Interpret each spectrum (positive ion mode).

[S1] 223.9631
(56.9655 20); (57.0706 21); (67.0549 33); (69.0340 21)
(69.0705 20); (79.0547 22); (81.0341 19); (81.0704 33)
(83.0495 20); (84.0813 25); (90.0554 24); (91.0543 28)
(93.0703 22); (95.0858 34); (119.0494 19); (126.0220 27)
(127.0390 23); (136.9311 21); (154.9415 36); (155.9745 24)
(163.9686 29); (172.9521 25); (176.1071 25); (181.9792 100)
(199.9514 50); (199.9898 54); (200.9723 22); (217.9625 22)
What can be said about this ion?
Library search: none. No confident formula. tR 0.6 min.

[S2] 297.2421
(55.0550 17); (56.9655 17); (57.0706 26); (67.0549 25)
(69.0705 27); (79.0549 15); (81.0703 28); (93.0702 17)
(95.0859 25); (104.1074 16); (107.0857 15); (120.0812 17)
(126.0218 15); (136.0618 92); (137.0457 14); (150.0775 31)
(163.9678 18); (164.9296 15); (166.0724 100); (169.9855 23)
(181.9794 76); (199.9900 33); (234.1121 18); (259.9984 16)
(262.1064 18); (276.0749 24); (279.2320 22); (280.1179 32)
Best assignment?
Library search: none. No confident formula. Mass differences fit H2O to 279.2320. Small ions: 107.0857 C8H11+, 104.1074 C5H14NO+, 95.0859 C7H11+, 93.0702 C7H9+, 81.0703 C6H9+, 79.0549 C6H7+, 69.0705 C5H9+, 67.0549 C5H7+, 57.0706 C4H9+, 55.0550 C4H7+. tR 0.6 min.

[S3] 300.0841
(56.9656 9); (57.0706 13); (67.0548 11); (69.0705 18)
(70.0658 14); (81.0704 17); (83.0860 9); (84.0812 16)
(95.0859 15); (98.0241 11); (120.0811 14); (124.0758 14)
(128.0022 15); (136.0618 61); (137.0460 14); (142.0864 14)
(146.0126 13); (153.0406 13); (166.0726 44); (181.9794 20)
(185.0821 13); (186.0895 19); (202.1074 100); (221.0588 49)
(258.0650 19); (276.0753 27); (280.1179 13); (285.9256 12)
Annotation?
Tentative composition C9H19NO8P+. (p = 0.59). tR 0.6 min.
Ranked candidates for C9H18NO8P [M+H]+: 0.42 Phosphopantothenic acid, CC(C)(COP(=O)(O)O)C(O)C(=O)NCCC(=O)O; 0.58 something else
Peak assignments: 57.0706 = C4H9+; 67.0548 = C5H7+; 69.0705 = C5H9+; 70.0658 = C4H8N+; 81.0704 = C6H9+; 83.0860 = C6H11+; 84.0812 = C5H10N+; 95.0859 = C7H11+; 98.0241 = C4H4NO2+; 120.0811 = C8H10N+; 124.0758 = C7H10NO+; 136.0618 = C4H10NO4+; 142.0864 = C7H12NO2+; 186.0895 = C5H17NO4P+; 202.1074 = C9H16NO4+; 221.0588 = C8H14O5P+

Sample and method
Organism or sample type: Mus musculus
MS platform: Q Exactive
Extract: methanol-water (1:1)
Treatment: vehicle
Method: C8 column, positive mode, Q Exactive
Material: heart slices
Latitude and longitude as deposited: 35.19 N, 97.44 W
Dataset: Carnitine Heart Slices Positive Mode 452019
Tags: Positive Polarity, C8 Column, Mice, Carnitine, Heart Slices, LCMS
